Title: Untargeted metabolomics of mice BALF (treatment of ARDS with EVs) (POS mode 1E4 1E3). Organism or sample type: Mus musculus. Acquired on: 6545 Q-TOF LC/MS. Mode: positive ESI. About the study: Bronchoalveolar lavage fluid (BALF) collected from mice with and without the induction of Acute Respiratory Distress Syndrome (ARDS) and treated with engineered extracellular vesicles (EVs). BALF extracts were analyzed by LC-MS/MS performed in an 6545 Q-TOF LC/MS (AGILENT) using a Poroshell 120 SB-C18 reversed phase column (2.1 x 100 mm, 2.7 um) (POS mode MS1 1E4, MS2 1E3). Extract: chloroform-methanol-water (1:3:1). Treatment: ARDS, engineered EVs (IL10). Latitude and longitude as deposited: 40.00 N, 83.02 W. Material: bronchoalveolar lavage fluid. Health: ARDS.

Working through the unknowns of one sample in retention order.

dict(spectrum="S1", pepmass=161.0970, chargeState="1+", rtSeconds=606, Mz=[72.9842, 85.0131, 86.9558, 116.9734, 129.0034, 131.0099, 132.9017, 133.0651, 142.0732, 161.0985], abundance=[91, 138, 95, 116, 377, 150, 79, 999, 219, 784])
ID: Losses from the precursor: C2H4 to 133.0651. No confident formula. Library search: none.

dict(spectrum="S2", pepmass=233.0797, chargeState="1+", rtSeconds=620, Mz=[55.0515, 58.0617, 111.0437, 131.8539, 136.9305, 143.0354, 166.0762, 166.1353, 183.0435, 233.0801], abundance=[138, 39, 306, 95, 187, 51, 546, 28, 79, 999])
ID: The ion is C11H14NaO4+. Another ion of the same compound would help confirm this.

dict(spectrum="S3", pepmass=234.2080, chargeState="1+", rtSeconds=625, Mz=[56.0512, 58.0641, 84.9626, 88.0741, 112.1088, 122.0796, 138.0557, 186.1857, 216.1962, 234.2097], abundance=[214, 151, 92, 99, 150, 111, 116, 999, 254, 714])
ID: Losses from the precursor: H2O to 216.1962. Candidate ion formulas, none certain: C12H28NO3+ 0.77. The first would be C12H27NO3 as [M+H]+. Assuming C12H28NO3+: fragments: 216.1962 C12H26NO2+, 186.1857 C11H24NO+, 58.0641 C3H8N+. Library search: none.

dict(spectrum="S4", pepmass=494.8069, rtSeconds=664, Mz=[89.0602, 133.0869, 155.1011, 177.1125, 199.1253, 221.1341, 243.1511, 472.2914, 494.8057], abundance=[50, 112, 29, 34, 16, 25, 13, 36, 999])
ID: No confident formula. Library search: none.

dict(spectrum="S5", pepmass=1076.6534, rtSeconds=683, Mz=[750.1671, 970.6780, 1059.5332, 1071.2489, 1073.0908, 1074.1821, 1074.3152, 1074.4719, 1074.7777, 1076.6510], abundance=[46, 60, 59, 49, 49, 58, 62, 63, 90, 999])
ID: Ion formula probably C48H99O25+. The selected precursor is its M+1 isotope peak.

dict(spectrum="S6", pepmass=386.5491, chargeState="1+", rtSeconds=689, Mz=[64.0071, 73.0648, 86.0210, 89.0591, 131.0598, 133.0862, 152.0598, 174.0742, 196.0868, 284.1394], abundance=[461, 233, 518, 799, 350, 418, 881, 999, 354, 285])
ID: No confident formula. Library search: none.

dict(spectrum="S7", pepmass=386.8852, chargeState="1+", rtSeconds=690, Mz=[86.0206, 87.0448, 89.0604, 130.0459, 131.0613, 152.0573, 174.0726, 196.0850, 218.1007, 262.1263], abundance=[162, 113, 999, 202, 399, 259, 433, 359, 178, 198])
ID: No confident formula. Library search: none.

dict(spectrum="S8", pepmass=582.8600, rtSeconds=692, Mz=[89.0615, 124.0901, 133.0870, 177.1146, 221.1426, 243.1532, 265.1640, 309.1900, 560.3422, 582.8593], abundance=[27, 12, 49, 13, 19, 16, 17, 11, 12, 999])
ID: No confident formula. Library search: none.
